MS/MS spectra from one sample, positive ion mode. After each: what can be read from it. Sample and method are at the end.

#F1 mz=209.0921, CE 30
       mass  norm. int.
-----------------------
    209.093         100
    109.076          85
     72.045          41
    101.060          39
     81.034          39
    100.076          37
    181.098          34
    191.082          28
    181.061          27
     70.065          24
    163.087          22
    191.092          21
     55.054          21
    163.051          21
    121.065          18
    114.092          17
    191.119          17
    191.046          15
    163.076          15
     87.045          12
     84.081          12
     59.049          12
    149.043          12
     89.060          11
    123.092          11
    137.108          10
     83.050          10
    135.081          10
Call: Ion C10H13N2O3+, likely [M+H]+ of C10H12N2O3; structure open. Estimated probability 0.84.
Annotated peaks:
  209.093 C10H13N2O3+ (precursor)
  191.082 C10H11N2O2+
  181.098 C9H13N2O2+
  181.061 C8H9N2O3+
  163.087 C9H11N2O+
  163.051 C8H7N2O2+
  137.108 C8H13N2+
  135.081 C9H11O+
  123.092 C7H11N2+
  121.065 C8H9O+
  109.076 C6H9N2+
  101.060 C5H9O2+
  100.076 C5H10NO+
  89.060 C4H9O2+
  87.045 C4H7O2+
  84.081 C5H10N+
  83.050 C5H7O+
  81.034 C5H5O+
  72.045 C3H6NO+
  70.065 C4H8N+
  59.049 C3H7O+
  55.054 C4H7+

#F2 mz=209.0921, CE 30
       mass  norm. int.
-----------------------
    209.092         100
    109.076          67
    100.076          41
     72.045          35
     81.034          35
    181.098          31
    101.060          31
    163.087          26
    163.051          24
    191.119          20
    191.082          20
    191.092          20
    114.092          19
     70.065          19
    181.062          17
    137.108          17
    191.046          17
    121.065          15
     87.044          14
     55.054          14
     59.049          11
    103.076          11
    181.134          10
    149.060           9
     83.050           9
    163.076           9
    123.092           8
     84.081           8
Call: Ion C10H13N2O3+, likely [M+H]+ of C10H12N2O3; structure open. Estimated probability 0.84.
Annotated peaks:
  209.092 C10H13N2O3+ (precursor)
  191.082 C10H11N2O2+
  181.098 C9H13N2O2+
  181.062 C8H9N2O3+
  163.087 C9H11N2O+
  163.051 C8H7N2O2+
  149.060 C9H9O2+
  137.108 C8H13N2+
  123.092 C7H11N2+
  121.065 C8H9O+
  109.076 C6H9N2+
  101.060 C5H9O2+
  100.076 C5H10NO+
  87.044 C4H7O2+
  84.081 C5H10N+
  83.050 C5H7O+
  81.034 C5H5O+
  72.045 C3H6NO+
  70.065 C4H8N+
  59.049 C3H7O+
  55.054 C4H7+

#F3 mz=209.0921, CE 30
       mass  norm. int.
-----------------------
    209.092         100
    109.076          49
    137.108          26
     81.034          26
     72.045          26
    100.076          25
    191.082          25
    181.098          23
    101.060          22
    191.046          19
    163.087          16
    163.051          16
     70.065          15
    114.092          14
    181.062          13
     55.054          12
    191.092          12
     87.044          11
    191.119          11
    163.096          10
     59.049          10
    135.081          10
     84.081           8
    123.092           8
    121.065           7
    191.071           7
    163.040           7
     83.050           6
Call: Ion C10H13N2O3+, likely [M+H]+ of C10H12N2O3; structure open. A better scan would help confirm this. Estimated probability 0.80.
Annotated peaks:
  209.092 C10H13N2O3+ (precursor)
  191.082 C10H11N2O2+
  181.098 C9H13N2O2+
  181.062 C8H9N2O3+
  163.087 C9H11N2O+
  163.051 C8H7N2O2+
  163.040 C9H7O3+
  137.108 C8H13N2+
  135.081 C9H11O+
  123.092 C7H11N2+
  121.065 C8H9O+
  109.076 C6H9N2+
  101.060 C5H9O2+
  100.076 C5H10NO+
  87.044 C4H7O2+
  84.081 C5H10N+
  83.050 C5H7O+
  81.034 C5H5O+
  72.045 C3H6NO+
  70.065 C4H8N+
  59.049 C3H7O+
  55.054 C4H7+

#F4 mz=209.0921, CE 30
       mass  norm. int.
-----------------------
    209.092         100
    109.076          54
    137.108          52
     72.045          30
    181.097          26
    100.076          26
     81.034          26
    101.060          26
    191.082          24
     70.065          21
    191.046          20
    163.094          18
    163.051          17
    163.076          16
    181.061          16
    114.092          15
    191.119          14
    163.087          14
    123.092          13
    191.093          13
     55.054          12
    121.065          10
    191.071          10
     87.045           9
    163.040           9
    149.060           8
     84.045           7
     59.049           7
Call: Ion C10H13N2O3+, likely [M+H]+ of C10H12N2O3; structure open. A better scan would help confirm this. Estimated probability 0.80.
Annotated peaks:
  209.092 C10H13N2O3+ (precursor)
  191.082 C10H11N2O2+
  181.097 C9H13N2O2+
  163.087 C9H11N2O+
  163.051 C8H7N2O2+
  163.040 C9H7O3+
  149.060 C9H9O2+
  137.108 C8H13N2+
  123.092 C7H11N2+
  121.065 C8H9O+
  109.076 C6H9N2+
  101.060 C5H9O2+
  100.076 C5H10NO+
  87.045 C4H7O2+
  84.045 C4H6NO+
  81.034 C5H5O+
  72.045 C3H6NO+
  70.065 C4H8N+
  59.049 C3H7O+
  55.054 C4H7+

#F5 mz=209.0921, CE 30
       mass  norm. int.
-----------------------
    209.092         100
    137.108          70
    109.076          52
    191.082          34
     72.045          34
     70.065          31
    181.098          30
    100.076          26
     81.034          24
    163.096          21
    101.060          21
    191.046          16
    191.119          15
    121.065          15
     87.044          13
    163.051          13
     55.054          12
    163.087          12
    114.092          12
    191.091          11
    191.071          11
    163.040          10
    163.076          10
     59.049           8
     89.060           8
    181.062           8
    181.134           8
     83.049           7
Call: Ion formula probably C10H13N2O3+. A better scan would help confirm this. Estimated probability 0.88.
Annotated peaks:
  209.092 C10H13N2O3+ (precursor)
  191.082 C10H11N2O2+
  181.098 C9H13N2O2+
  181.062 C8H9N2O3+
  163.087 C9H11N2O+
  163.051 C8H7N2O2+
  163.040 C9H7O3+
  137.108 C8H13N2+
  121.065 C8H9O+
  109.076 C6H9N2+
  101.060 C5H9O2+
  100.076 C5H10NO+
  89.060 C4H9O2+
  87.044 C4H7O2+
  83.049 C5H7O+
  81.034 C5H5O+
  72.045 C3H6NO+
  70.065 C4H8N+
  59.049 C3H7O+
  55.054 C4H7+

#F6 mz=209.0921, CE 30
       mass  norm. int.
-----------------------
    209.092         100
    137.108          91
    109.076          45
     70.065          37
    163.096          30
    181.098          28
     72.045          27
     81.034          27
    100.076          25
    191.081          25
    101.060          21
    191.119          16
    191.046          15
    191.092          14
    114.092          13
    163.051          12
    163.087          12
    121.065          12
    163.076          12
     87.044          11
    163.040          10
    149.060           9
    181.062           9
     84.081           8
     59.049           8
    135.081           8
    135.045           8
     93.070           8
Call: Ion formula probably C10H13N2O3+. A better scan would help confirm this. Estimated probability 0.87.
Annotated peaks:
  209.092 C10H13N2O3+ (precursor)
  181.098 C9H13N2O2+
  181.062 C8H9N2O3+
  163.087 C9H11N2O+
  163.051 C8H7N2O2+
  163.040 C9H7O3+
  149.060 C9H9O2+
  137.108 C8H13N2+
  135.081 C9H11O+
  135.045 C8H7O2+
  121.065 C8H9O+
  109.076 C6H9N2+
  101.060 C5H9O2+
  100.076 C5H10NO+
  93.070 C7H9+
  87.044 C4H7O2+
  84.081 C5H10N+
  81.034 C5H5O+
  72.045 C3H6NO+
  70.065 C4H8N+
  59.049 C3H7O+

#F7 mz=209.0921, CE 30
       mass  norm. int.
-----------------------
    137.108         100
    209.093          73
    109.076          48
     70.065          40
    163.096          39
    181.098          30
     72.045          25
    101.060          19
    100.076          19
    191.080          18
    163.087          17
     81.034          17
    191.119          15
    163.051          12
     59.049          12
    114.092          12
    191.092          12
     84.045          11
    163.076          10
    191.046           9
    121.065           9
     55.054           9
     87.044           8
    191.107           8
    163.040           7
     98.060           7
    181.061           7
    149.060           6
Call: Ion formula probably C10H13N2O3+. Estimated probability 0.87.
Structure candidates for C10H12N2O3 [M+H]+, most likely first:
  0.05 5-formyl-2-(2-methylpropyl)pyrimidine-4-carboxylic acid, CC(C)Cc1ncc(C=O)c(C(=O)O)n1
  0.04 Cc1cc2c(c(=O)[nH]1)NC(=O)OC2(C)C
  0.04 2-hydroxy-3-(6-propylpyrimidin-4-yl)prop-2-enoic acid, CCCc1cc(C=C(O)C(=O)O)ncn1
  0.87 something else
Annotated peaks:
  209.093 C10H13N2O3+ (precursor)
  181.098 C9H13N2O2+
  181.061 C8H9N2O3+
  163.087 C9H11N2O+
  163.051 C8H7N2O2+
  163.040 C9H7O3+
  149.060 C9H9O2+
  137.108 C8H13N2+
  121.065 C8H9O+
  109.076 C6H9N2+
  101.060 C5H9O2+
  100.076 C5H10NO+
  98.060 C5H8NO+
  87.044 C4H7O2+
  84.045 C4H6NO+
  81.034 C5H5O+
  72.045 C3H6NO+
  70.065 C4H8N+
  59.049 C3H7O+
  55.054 C4H7+

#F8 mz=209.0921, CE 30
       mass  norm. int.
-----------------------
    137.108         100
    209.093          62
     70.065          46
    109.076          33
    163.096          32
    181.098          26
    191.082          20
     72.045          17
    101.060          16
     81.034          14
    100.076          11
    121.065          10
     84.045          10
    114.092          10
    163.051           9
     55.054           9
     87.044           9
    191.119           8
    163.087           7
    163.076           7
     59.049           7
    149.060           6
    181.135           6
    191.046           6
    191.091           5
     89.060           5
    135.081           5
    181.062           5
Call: Ion formula probably C10H13N2O3+. Estimated probability 0.78.
Annotated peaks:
  209.093 C10H13N2O3+ (precursor)
  191.082 C10H11N2O2+
  181.098 C9H13N2O2+
  181.062 C8H9N2O3+
  163.087 C9H11N2O+
  163.051 C8H7N2O2+
  149.060 C9H9O2+
  137.108 C8H13N2+
  135.081 C9H11O+
  121.065 C8H9O+
  109.076 C6H9N2+
  101.060 C5H9O2+
  100.076 C5H10NO+
  89.060 C4H9O2+
  87.044 C4H7O2+
  84.045 C4H6NO+
  81.034 C5H5O+
  72.045 C3H6NO+
  70.065 C4H8N+
  59.049 C3H7O+
  55.054 C4H7+

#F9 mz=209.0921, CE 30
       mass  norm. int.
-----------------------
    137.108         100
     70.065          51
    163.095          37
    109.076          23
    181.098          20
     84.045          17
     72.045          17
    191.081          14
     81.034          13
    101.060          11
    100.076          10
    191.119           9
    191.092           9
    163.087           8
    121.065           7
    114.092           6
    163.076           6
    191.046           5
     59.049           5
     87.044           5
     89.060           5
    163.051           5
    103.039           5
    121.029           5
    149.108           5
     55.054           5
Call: Ion C10H13N2O3+, likely [M+H]+ of C10H12N2O3; structure open. Estimated probability 0.71.
Annotated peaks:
  181.098 C9H13N2O2+
  163.087 C9H11N2O+
  163.051 C8H7N2O2+
  137.108 C8H13N2+
  121.065 C8H9O+
  121.029 C7H5O2+
  109.076 C6H9N2+
  103.039 C4H7O3+
  101.060 C5H9O2+
  100.076 C5H10NO+
  89.060 C4H9O2+
  87.044 C4H7O2+
  84.045 C4H6NO+
  81.034 C5H5O+
  72.045 C3H6NO+
  70.065 C4H8N+
  59.049 C3H7O+
  55.054 C4H7+

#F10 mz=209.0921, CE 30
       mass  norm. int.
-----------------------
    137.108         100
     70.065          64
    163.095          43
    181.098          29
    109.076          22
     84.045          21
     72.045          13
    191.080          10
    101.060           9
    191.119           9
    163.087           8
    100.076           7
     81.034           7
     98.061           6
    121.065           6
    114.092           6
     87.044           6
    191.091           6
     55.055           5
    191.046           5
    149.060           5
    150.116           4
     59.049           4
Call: Ion C10H13N2O3+, likely [M+H]+ of C10H12N2O3; structure open. Estimated probability 0.71.
Annotated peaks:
  181.098 C9H13N2O2+
  163.087 C9H11N2O+
  149.060 C9H9O2+
  137.108 C8H13N2+
  121.065 C8H9O+
  109.076 C6H9N2+
  101.060 C5H9O2+
  100.076 C5H10NO+
  98.061 C5H8NO+
  87.044 C4H7O2+
  84.045 C4H6NO+
  81.034 C5H5O+
  72.045 C3H6NO+
  70.065 C4H8N+
  59.049 C3H7O+
  55.055 C4H7+

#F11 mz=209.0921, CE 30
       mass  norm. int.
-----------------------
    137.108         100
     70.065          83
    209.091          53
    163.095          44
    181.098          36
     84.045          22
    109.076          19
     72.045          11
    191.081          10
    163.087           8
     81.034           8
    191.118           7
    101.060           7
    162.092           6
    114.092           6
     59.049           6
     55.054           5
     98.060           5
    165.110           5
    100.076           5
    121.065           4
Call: Ion C10H13N2O3+, likely [M+H]+ of C10H12N2O3; structure open. Estimated probability 0.71.
Annotated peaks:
  181.098 C9H13N2O2+
  163.087 C9H11N2O+
  137.108 C8H13N2+
  121.065 C8H9O+
  109.076 C6H9N2+
  101.060 C5H9O2+
  100.076 C5H10NO+
  98.060 C5H8NO+
  84.045 C4H6NO+
  81.034 C5H5O+
  72.045 C3H6NO+
  70.065 C4H8N+
  59.049 C3H7O+
  55.054 C4H7+

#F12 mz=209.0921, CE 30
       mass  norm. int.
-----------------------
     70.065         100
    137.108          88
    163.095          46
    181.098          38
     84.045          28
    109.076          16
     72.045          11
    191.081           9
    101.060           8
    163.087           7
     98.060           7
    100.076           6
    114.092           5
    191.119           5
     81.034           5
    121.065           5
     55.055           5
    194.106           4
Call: Ion C10H13N2O3+, likely [M+H]+ of C10H12N2O3; structure open. Estimated probability 0.71.
Annotated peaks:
  181.098 C9H13N2O2+
  163.087 C9H11N2O+
  137.108 C8H13N2+
  121.065 C8H9O+
  109.076 C6H9N2+
  101.060 C5H9O2+
  100.076 C5H10NO+
  98.060 C5H8NO+
  84.045 C4H6NO+
  81.034 C5H5O+
  72.045 C3H6NO+
  70.065 C4H8N+
  55.055 C4H7+

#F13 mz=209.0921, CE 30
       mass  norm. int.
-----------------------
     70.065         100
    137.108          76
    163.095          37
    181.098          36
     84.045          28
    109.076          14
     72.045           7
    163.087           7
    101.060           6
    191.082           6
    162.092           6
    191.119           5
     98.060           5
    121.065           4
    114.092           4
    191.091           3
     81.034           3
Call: Ion formula probably C10H13N2O3+. A better scan would help confirm this. Estimated probability 0.85.
Structure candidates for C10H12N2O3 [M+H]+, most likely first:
  0.04 5-formyl-2-(2-methylpropyl)pyrimidine-4-carboxylic acid, CC(C)Cc1ncc(C=O)c(C(=O)O)n1
  0.03 Cc1cc2c(c(=O)[nH]1)NC(=O)OC2(C)C
  0.03 2-hydroxy-3-(6-propylpyrimidin-4-yl)prop-2-enoic acid, CCCc1cc(C=C(O)C(=O)O)ncn1
  0.90 something else
Annotated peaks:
  191.082 C10H11N2O2+
  181.098 C9H13N2O2+
  163.087 C9H11N2O+
  137.108 C8H13N2+
  121.065 C8H9O+
  109.076 C6H9N2+
  101.060 C5H9O2+
  98.060 C5H8NO+
  84.045 C4H6NO+
  72.045 C3H6NO+
  70.065 C4H8N+

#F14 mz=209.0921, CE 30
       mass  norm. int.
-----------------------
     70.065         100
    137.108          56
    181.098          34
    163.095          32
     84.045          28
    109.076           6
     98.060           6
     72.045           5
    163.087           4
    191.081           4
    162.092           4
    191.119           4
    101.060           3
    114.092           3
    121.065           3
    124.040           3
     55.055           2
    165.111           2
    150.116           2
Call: Ion formula probably C10H13N2O3+. A better scan would help confirm this. Estimated probability 0.84.
Structure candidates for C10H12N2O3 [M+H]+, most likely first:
  0.04 5-formyl-2-(2-methylpropyl)pyrimidine-4-carboxylic acid, CC(C)Cc1ncc(C=O)c(C(=O)O)n1
  0.03 Cc1cc2c(c(=O)[nH]1)NC(=O)OC2(C)C
  0.03 2-hydroxy-3-(6-propylpyrimidin-4-yl)prop-2-enoic acid, CCCc1cc(C=C(O)C(=O)O)ncn1
  0.90 something else
Annotated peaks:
  181.098 C9H13N2O2+
  163.087 C9H11N2O+
  137.108 C8H13N2+
  109.076 C6H9N2+
  98.060 C5H8NO+
  84.045 C4H6NO+
  72.045 C3H6NO+
  70.065 C4H8N+

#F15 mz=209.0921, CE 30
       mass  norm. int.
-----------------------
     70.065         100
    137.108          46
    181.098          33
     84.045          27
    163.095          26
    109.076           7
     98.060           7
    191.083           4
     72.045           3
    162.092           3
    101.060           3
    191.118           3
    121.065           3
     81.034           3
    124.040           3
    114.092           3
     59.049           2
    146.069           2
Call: Ion formula probably C10H13N2O3+. A better scan would help confirm this. Estimated probability 0.83.
Structure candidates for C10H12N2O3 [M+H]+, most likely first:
  0.04 5-formyl-2-(2-methylpropyl)pyrimidine-4-carboxylic acid, CC(C)Cc1ncc(C=O)c(C(=O)O)n1
  0.03 Cc1cc2c(c(=O)[nH]1)NC(=O)OC2(C)C
  0.03 2-hydroxy-3-(6-propylpyrimidin-4-yl)prop-2-enoic acid, CCCc1cc(C=C(O)C(=O)O)ncn1
  0.90 something else
Annotated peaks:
  181.098 C9H13N2O2+
  137.108 C8H13N2+
  109.076 C6H9N2+
  98.060 C5H8NO+
  84.045 C4H6NO+
  70.065 C4H8N+

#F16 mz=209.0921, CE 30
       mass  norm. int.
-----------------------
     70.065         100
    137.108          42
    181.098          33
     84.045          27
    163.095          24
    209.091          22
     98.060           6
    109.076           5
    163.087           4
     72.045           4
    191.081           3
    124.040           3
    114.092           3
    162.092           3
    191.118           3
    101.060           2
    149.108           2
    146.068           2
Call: Ion formula probably C10H13N2O3+. A better scan would help confirm this. Estimated probability 0.86.
Annotated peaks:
  181.098 C9H13N2O2+
  163.087 C9H11N2O+
  137.108 C8H13N2+
  109.076 C6H9N2+
  98.060 C5H8NO+
  84.045 C4H6NO+
  72.045 C3H6NO+
  70.065 C4H8N+

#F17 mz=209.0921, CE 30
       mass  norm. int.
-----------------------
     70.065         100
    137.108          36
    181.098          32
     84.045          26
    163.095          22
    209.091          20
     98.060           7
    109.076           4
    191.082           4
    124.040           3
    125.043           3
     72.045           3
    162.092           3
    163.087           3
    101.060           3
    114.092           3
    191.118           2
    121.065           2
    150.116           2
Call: Ion formula probably C10H13N2O3+. A better scan would help confirm this. Estimated probability 0.79.
Annotated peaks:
  209.091 C10H13N2O3+ (precursor)
  181.098 C9H13N2O2+
  137.108 C8H13N2+
  109.076 C6H9N2+
  98.060 C5H8NO+
  84.045 C4H6NO+
  70.065 C4H8N+

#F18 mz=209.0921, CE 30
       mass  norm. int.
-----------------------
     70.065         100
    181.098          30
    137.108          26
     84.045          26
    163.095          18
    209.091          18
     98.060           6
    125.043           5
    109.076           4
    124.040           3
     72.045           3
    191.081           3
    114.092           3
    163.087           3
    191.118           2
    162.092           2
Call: Ion formula probably C10H13N2O3+. A better scan would help confirm this. Estimated probability 0.85.
Annotated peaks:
  209.091 C10H13N2O3+ (precursor)
  181.098 C9H13N2O2+
  137.108 C8H13N2+
  109.076 C6H9N2+
  98.060 C5H8NO+
  84.045 C4H6NO+
  70.065 C4H8N+

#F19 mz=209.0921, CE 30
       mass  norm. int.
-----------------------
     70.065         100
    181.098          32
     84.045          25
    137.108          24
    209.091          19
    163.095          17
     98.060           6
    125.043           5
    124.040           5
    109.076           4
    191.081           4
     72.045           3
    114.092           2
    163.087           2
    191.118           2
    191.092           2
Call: Ion formula probably C10H13N2O3+. A better scan would help confirm this. Estimated probability 0.85.
Annotated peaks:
  209.091 C10H13N2O3+ (precursor)
  181.098 C9H13N2O2+
  137.108 C8H13N2+
  124.040 C6H6NO2+
  109.076 C6H9N2+
  98.060 C5H8NO+
  84.045 C4H6NO+
  70.065 C4H8N+

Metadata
Acquired on: Thermo Orbitrap Exploris 480
Study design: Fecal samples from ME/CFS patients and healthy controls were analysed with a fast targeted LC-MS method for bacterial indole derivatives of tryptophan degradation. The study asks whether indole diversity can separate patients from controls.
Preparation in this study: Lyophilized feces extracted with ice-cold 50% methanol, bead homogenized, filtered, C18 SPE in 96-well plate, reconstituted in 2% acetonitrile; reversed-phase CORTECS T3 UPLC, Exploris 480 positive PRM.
Clinical group: ME/CFS patient
Material: feces
Extract: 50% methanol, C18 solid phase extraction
Sample: sample source: Fecal sample
Project: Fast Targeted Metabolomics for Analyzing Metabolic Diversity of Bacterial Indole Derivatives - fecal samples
